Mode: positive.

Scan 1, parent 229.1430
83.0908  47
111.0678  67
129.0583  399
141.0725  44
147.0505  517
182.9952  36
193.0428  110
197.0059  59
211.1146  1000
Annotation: Tentative composition C12H21O4+. This scan alone may not settle the call. Some main peaks are unassigned, so the spectrum may be mixed. Eluted at 19.0 min.

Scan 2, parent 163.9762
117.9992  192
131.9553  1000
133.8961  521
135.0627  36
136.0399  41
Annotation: Reads as inorganic or metal-containing ion. This scan alone may not settle the call. Estimated probability 0.60. Eluted at 19.0 min.

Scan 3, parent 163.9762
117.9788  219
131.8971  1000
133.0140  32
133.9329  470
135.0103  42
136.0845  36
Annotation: Reads as inorganic or metal-containing ion. This scan alone may not settle the call. Estimated probability 0.71. Eluted at 18.9 min.

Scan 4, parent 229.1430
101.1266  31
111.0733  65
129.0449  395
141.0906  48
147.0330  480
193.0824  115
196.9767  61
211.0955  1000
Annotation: Tentative composition C12H21O4+. This scan alone may not settle the call. Some main peaks are unassigned, so the spectrum may be mixed. Eluted at 19.0 min.

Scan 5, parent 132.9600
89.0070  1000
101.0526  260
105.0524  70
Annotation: Reads as inorganic or metal-containing ion. This scan alone may not settle the call. Estimated probability 0.78. Eluted at 19.0 min.

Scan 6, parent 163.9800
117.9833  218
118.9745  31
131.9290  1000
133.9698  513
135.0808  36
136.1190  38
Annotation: Reads as inorganic or metal-containing ion. Estimated probability 0.65. Eluted at 19.0 min.

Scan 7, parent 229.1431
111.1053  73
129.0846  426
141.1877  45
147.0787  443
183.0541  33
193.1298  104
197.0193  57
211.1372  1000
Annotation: Ion C12H21O4+, likely [M+H]+ of C12H20O4; structure open. Some main peaks are unassigned, so the spectrum may be mixed. Eluted at 19.0 min.

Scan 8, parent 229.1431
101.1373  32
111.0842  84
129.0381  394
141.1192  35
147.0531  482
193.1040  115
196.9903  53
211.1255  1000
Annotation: Tentative composition C12H21O4+. This scan alone may not settle the call. Some main peaks are unassigned, so the spectrum may be mixed. Eluted at 18.9 min.

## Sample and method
Organism or sample type: Homo sapiens
Acquired on: LTQ Orbitrap Velos (Thermo Scientific)
Preparation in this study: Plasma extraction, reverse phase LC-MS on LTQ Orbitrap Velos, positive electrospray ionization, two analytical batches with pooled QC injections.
Material: maternal plasma
Study: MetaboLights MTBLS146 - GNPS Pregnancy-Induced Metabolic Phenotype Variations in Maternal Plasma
